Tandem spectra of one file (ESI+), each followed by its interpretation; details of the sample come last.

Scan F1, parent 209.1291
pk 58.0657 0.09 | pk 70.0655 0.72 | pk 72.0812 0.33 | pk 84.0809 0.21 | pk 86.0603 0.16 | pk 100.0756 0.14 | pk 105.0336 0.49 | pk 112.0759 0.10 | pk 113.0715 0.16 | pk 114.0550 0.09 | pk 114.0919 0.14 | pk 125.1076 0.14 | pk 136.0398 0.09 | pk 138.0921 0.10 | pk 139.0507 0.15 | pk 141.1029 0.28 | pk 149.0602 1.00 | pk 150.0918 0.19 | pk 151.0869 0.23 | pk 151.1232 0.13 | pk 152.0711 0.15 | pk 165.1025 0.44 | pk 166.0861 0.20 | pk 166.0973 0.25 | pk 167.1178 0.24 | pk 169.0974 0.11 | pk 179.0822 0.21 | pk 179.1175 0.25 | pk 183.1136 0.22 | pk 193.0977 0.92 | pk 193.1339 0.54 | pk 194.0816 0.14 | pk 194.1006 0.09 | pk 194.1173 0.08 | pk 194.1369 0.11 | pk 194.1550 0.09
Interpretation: Ion formula probably C11H17N2O2+. A better scan would help confirm this. Confidence 0.87. RT 1.0 min.
Peak formulas, by exact mass: 193.0977 = C10H13N2O2+ | 183.1136 = C9H15N2O2+ | 179.1175 = C10H15N2O+ | 179.0822 = C9H11N2O2+ | 169.0974 = C8H13N2O2+ | 167.1178 = C9H15N2O+ | 166.0861 = C9H12NO2+ | 165.1025 = C9H13N2O+ | 152.0711 = C8H10NO2+ | 151.1232 = C9H15N2+ | 151.0869 = C8H11N2O+ | 150.0918 = C9H12NO+ | 149.0602 = C9H9O2+ | 141.1029 = C7H13N2O+ | 139.0507 = C6H7N2O2+ | 138.0921 = C8H12NO+ | 136.0398 = C7H6NO2+ | 125.1076 = C7H13N2+ | 114.0919 = C6H12NO+ | 114.0550 = C5H8NO2+ | 113.0715 = C5H9N2O+ | 112.0759 = C6H10NO+ | 105.0336 = C7H5O+ | 100.0756 = C5H10NO+ | 86.0603 = C4H8NO+ | 84.0809 = C5H10N+ | 72.0812 = C4H10N+ | 70.0655 = C4H8N+ | 58.0657 = C3H8N+

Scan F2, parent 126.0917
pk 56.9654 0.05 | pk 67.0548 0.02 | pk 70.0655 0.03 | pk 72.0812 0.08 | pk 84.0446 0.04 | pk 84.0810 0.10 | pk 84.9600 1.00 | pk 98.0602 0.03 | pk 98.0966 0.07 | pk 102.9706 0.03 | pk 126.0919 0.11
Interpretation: Ion formula probably C7H12NO+. This ion alone may not settle the call. Some main peaks are unassigned, so the spectrum may be mixed. RT 1.0 min.

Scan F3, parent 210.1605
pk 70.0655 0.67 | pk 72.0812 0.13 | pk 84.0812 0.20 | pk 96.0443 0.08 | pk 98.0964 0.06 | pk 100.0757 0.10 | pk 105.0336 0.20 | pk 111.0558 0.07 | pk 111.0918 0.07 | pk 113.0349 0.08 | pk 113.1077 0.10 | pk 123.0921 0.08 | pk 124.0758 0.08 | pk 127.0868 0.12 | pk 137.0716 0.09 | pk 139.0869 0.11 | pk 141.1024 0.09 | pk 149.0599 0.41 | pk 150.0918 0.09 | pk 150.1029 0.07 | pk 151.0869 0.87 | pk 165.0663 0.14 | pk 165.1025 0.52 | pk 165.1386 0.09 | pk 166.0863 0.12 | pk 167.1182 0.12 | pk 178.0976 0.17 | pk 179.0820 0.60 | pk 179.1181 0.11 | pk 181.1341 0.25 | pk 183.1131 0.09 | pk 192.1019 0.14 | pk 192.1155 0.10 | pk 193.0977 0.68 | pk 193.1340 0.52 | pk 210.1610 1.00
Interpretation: Ion formula probably C11H20N3O+. A better scan would help confirm this. Confidence 0.89. RT 0.8 min.
Peak formulas, by exact mass: 210.1610 = C11H20N3O+ precursor | 193.1340 = C11H17N2O+ | 181.1341 = C10H17N2O+ | 179.1181 = C10H15N2O+ | 167.1182 = C9H15N2O+ | 165.1386 = C10H17N2+ | 165.1025 = C9H13N2O+ | 151.0869 = C8H11N2O+ | 150.1029 = C8H12N3+ | 150.0918 = C9H12NO+ | 141.1024 = C7H13N2O+ | 139.0869 = C7H11N2O+ | 137.0716 = C7H9N2O+ | 127.0868 = C6H11N2O+ | 124.0758 = C7H10NO+ | 123.0921 = C7H11N2+ | 113.1077 = C6H13N2+ | 111.0918 = C6H11N2+ | 111.0558 = C5H7N2O+ | 105.0336 = C7H5O+ | 100.0757 = C5H10NO+ | 98.0964 = C6H12N+ | 96.0443 = C5H6NO+ | 84.0812 = C5H10N+ | 72.0812 = C4H10N+ | 70.0655 = C4H8N+

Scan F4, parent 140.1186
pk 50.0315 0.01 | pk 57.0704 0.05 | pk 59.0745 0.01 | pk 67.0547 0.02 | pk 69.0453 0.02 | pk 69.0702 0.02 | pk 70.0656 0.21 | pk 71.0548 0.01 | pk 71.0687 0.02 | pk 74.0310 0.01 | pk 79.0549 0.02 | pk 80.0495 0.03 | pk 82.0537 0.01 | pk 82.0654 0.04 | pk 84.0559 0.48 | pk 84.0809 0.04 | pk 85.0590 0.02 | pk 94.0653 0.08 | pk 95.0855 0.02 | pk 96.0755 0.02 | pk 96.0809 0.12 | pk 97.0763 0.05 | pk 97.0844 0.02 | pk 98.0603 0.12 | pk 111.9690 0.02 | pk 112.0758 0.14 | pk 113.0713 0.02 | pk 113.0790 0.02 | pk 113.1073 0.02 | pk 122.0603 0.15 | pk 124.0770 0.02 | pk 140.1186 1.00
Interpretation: Ion C7H14N3+, likely [M+H]+ of C7H13N3; structure open. Confidence 0.88. RT 0.8 min.
Peak formulas, by exact mass: 140.1186 = C7H14N3+ precursor | 113.1073 = C6H13N2+ | 97.0763 = C5H9N2+ | 96.0809 = C6H10N+ | 94.0653 = C6H8N+ | 84.0809 = C5H10N+ | 84.0559 = C3H6N3+ | 82.0654 = C5H8N+ | 80.0495 = C5H6N+ | 70.0656 = C4H8N+ | 67.0547 = C5H7+ | 57.0704 = C4H9+

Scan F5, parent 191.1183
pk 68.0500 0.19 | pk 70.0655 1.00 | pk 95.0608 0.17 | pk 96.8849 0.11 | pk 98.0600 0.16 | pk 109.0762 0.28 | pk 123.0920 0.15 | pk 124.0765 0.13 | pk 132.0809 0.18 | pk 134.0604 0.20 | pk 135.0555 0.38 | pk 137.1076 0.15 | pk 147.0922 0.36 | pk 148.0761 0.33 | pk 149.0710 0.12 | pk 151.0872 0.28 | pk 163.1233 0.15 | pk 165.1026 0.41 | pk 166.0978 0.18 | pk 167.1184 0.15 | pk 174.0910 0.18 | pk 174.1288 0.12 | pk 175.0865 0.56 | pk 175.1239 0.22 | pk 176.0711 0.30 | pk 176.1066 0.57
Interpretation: Ion formula probably C11H15N2O+. Confidence 0.72. RT 0.9 min.
Peak formulas, by exact mass: 175.0865 = C10H11N2O+ | 174.0910 = C11H12NO+ | 165.1026 = C9H13N2O+ | 163.1233 = C10H15N2+ | 151.0872 = C8H11N2O+ | 149.0710 = C8H9N2O+ | 148.0761 = C9H10NO+ | 147.0922 = C9H11N2+ | 137.1076 = C8H13N2+ | 135.0555 = C7H7N2O+ | 134.0604 = C8H8NO+ | 132.0809 = C9H10N+ | 124.0765 = C7H10NO+ | 123.0920 = C7H11N2+ | 109.0762 = C6H9N2+ | 98.0600 = C5H8NO+ | 95.0608 = C5H7N2+ | 70.0655 = C4H8N+ | 68.0500 = C4H6N+

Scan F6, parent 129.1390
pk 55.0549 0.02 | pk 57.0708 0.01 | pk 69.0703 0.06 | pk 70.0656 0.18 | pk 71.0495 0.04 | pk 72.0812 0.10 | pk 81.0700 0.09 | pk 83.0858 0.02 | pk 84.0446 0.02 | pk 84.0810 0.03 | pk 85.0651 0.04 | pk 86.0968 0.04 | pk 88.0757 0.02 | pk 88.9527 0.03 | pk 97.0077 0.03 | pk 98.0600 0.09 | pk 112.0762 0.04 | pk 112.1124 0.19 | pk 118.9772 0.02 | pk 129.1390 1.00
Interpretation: Ion C7H17N2+, likely [M+H]+ of C7H16N2; structure open. Confidence 0.87. RT 0.9 min.
Peak formulas, by exact mass: 129.1390 = C7H17N2+ precursor | 112.1124 = C7H14N+ | 86.0968 = C5H12N+ | 84.0810 = C5H10N+ | 83.0858 = C6H11+ | 72.0812 = C4H10N+ | 70.0656 = C4H8N+ | 69.0703 = C5H9+ | 57.0708 = C4H9+ | 55.0549 = C4H7+

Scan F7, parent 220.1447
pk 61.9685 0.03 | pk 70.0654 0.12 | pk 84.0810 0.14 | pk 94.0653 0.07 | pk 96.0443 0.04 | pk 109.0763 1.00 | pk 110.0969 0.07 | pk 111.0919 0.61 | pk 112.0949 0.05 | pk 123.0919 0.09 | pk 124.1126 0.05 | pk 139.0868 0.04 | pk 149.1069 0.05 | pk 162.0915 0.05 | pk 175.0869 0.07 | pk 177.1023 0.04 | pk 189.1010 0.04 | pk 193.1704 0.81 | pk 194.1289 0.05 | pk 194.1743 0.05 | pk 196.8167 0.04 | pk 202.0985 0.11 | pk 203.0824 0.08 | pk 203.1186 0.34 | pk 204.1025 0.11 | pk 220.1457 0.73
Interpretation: Ion C12H18N3O+, likely [M+H]+ of C12H17N3O; structure open. Confidence 0.78. RT 0.9 min.
Peak formulas, by exact mass: 220.1457 = C12H18N3O+ precursor | 203.1186 = C12H15N2O+ | 194.1289 = C10H16N3O+ | 175.0869 = C10H11N2O+ | 162.0915 = C10H12NO+ | 149.1069 = C9H13N2+ | 139.0868 = C7H11N2O+ | 124.1126 = C8H14N+ | 123.0919 = C7H11N2+ | 111.0919 = C6H11N2+ | 110.0969 = C7H12N+ | 109.0763 = C6H9N2+ | 94.0653 = C6H8N+ | 84.0810 = C5H10N+ | 70.0654 = C4H8N+

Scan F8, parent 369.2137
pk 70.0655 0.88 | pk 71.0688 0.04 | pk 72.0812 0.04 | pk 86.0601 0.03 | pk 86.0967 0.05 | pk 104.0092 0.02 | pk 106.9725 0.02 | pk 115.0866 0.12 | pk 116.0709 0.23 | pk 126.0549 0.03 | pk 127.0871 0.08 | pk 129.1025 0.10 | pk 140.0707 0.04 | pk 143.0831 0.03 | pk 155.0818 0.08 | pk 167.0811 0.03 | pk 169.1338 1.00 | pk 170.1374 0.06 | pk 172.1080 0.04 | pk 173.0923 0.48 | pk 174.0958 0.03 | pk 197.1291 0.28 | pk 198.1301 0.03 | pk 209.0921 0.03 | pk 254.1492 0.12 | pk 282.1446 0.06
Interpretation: [M+H]+ of C17H28N4O5; probably Pro-Val-Gly-Pro, CC(C)C(NC(=O)C1CCCN1)C(=O)NCC(=O)N1CCCC1C(=O)O or a near isomer. Confidence 0.73. RT 0.8 min.
Candidates for C17H28N4O5 [M+H]+, with the chance of each: Pro-Val-Gly-Pro, CC(C)C(NC(=O)C1CCCN1)C(=O)NCC(=O)N1CCCC1C(=O)O, p=73% | other, p=27%
Peak formulas, by exact mass: 282.1446 = C13H20N3O4+ | 197.1291 = C10H17N2O2+ | 173.0923 = C7H13N2O3+ | 172.1080 = C7H14N3O2+ | 169.1338 = C9H17N2O+ | 155.0818 = C7H11N2O2+ | 140.0707 = C7H10NO2+ | 129.1025 = C6H13N2O+ | 127.0871 = C6H11N2O+ | 116.0709 = C5H10NO2+ | 115.0866 = C5H11N2O+ | 86.0967 = C5H12N+ | 72.0812 = C4H10N+ | 70.0655 = C4H8N+

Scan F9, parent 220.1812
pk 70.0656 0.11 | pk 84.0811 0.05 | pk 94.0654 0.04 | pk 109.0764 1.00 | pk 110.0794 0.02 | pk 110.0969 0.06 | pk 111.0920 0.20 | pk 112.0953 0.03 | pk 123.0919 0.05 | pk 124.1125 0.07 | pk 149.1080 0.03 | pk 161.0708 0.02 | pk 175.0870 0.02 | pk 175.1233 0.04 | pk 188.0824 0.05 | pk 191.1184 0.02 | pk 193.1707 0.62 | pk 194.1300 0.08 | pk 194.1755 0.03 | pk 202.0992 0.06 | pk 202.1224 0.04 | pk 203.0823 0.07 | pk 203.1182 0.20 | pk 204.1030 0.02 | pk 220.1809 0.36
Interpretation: Ion formula probably C13H22N3+. Confidence 0.70. RT 0.9 min.
Peak formulas, by exact mass: 220.1809 = C13H22N3+ precursor | 193.1707 = C12H21N2+ | 124.1125 = C8H14N+ | 123.0919 = C7H11N2+ | 111.0920 = C6H11N2+ | 110.0969 = C7H12N+ | 109.0764 = C6H9N2+ | 94.0654 = C6H8N+ | 84.0811 = C5H10N+ | 70.0656 = C4H8N+

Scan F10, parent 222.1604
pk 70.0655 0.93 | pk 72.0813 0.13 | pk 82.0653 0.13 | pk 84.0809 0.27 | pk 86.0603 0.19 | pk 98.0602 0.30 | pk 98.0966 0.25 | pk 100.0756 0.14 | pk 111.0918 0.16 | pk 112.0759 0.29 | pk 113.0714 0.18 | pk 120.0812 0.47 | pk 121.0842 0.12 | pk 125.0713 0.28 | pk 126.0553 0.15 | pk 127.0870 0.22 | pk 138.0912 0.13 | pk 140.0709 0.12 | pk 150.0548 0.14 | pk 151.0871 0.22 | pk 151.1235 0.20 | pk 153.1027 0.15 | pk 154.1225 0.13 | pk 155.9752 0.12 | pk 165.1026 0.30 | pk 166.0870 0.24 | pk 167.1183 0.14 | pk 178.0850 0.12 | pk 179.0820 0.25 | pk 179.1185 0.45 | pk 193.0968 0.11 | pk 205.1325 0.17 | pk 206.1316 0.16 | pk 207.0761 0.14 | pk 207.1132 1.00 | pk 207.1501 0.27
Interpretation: Ion formula probably C12H20N3O+. A better scan would help confirm this. Confidence 0.81. RT 1.0 min.
Peak formulas, by exact mass: 179.1185 = C10H15N2O+ | 167.1183 = C9H15N2O+ | 165.1026 = C9H13N2O+ | 154.1225 = C9H16NO+ | 153.1027 = C8H13N2O+ | 151.1235 = C9H15N2+ | 151.0871 = C8H11N2O+ | 138.0912 = C8H12NO+ | 127.0870 = C6H11N2O+ | 125.0713 = C6H9N2O+ | 120.0812 = C8H10N+ | 113.0714 = C5H9N2O+ | 112.0759 = C6H10NO+ | 111.0918 = C6H11N2+ | 100.0756 = C5H10NO+ | 98.0966 = C6H12N+ | 98.0602 = C5H8NO+ | 86.0603 = C4H8NO+ | 84.0809 = C5H10N+ | 82.0653 = C5H8N+ | 72.0813 = C4H10N+ | 70.0655 = C4H8N+

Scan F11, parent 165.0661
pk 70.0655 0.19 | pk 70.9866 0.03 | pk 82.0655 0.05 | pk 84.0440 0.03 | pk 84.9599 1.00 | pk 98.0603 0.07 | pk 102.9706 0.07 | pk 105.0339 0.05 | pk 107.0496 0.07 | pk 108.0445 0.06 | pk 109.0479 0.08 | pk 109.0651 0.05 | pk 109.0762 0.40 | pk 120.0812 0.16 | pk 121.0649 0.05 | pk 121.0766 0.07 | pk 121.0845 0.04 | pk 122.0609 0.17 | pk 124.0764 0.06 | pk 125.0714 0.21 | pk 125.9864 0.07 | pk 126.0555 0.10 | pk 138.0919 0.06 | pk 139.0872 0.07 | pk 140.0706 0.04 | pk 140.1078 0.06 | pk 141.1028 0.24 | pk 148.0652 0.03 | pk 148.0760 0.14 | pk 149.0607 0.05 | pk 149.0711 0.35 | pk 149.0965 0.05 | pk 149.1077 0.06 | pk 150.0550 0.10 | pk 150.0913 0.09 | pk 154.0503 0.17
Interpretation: Ion formula C8H9N2O2+; adduct and structure open. A better scan would help confirm this. Some main peaks are unassigned, so the spectrum may be mixed. RT 0.9 min.

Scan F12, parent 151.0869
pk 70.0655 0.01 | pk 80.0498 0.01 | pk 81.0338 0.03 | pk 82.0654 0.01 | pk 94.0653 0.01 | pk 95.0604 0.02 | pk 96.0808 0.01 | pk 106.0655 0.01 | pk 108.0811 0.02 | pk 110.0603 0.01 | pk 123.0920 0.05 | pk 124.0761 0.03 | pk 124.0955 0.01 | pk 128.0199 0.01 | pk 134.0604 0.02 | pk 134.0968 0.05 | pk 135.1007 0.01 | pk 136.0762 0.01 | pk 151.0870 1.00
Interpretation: Ion C8H11N2O+, likely [M+H]+ of C8H10N2O; structure open. Confidence 0.85. RT 0.9 min.
Peak formulas, by exact mass: 151.0870 = C8H11N2O+ precursor | 134.0604 = C8H8NO+ | 124.0761 = C7H10NO+ | 123.0920 = C7H11N2+ | 110.0603 = C6H8NO+ | 108.0811 = C7H10N+ | 106.0655 = C7H8N+ | 96.0808 = C6H10N+ | 95.0604 = C5H7N2+ | 94.0653 = C6H8N+ | 82.0654 = C5H8N+ | 81.0338 = C5H5O+ | 80.0498 = C5H6N+ | 70.0655 = C4H8N+

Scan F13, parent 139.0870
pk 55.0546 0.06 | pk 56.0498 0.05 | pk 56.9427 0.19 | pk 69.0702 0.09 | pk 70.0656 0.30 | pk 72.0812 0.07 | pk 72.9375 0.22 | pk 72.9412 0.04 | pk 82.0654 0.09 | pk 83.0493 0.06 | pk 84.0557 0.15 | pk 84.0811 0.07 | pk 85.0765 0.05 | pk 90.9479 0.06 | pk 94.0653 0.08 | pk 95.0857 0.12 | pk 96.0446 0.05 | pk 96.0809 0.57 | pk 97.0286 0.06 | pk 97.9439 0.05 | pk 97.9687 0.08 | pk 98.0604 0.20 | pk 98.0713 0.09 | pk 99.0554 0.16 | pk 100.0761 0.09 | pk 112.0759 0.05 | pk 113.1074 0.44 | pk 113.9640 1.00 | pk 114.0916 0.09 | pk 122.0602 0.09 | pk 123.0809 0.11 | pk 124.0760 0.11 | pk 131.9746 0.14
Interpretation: Ion formula probably C7H11N2O+. Some main peaks are unassigned, so the spectrum may be mixed. RT 0.9 min.

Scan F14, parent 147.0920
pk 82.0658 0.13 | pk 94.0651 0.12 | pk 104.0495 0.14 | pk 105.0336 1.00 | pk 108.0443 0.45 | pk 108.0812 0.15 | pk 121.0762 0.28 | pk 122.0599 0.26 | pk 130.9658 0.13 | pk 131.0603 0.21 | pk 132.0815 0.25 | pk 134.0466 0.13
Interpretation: Ion formula probably C9H11N2+. Some main peaks are unassigned, so the spectrum may be mixed. RT 0.8 min.

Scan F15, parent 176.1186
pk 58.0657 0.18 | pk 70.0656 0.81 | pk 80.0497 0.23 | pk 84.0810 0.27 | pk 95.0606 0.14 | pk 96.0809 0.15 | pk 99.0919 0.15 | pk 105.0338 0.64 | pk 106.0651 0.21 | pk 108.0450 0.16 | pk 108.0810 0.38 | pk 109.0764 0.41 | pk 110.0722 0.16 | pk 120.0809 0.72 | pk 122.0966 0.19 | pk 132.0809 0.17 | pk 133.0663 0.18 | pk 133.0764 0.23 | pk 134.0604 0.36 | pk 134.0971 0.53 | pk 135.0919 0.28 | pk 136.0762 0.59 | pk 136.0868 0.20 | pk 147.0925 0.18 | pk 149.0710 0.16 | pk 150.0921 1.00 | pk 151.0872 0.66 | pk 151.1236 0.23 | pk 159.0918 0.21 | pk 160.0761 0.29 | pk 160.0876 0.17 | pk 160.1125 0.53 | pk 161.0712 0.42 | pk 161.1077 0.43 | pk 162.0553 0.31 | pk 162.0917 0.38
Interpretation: Ion formula C10H14N3+; adduct and structure open. A better scan would help confirm this. RT 0.9 min.

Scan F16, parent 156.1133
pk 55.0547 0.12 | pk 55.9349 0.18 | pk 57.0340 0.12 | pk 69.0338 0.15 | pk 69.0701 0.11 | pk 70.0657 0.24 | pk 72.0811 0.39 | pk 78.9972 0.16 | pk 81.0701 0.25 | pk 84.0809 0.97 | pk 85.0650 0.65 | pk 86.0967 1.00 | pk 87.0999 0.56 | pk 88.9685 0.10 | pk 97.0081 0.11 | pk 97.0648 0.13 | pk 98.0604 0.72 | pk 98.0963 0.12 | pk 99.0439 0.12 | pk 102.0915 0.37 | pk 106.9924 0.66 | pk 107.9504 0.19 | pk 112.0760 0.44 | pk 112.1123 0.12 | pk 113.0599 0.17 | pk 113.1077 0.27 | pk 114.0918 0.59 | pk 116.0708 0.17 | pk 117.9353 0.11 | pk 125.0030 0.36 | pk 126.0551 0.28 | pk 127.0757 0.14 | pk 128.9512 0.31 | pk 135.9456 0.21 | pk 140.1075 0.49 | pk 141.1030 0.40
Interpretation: Ion C7H14N3O+, likely [M+H]+ of C7H13N3O; structure open. A better scan would help confirm this. Confidence 0.74. RT 0.9 min.
Peak formulas, by exact mass: 114.0918 = C6H12NO+ | 113.1077 = C6H13N2+ | 112.0760 = C6H10NO+ | 102.0915 = C5H12NO+ | 98.0963 = C6H12N+ | 98.0604 = C5H8NO+ | 97.0648 = C6H9O+ | 86.0967 = C5H12N+ | 85.0650 = C5H9O+ | 84.0809 = C5H10N+ | 81.0701 = C6H9+ | 72.0811 = C4H10N+ | 70.0657 = C4H8N+ | 69.0701 = C5H9+ | 69.0338 = C4H5O+ | 57.0340 = C3H5O+ | 55.0547 = C4H7+

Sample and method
Sample origin: Homo sapiens
Instrument: Q Exactive
Method: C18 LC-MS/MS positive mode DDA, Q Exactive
Material: tooth crown (enamel and dentin)
Treatment: hydrogen peroxide bleaching
Project: phase 3 300 human teeth samples
Accession: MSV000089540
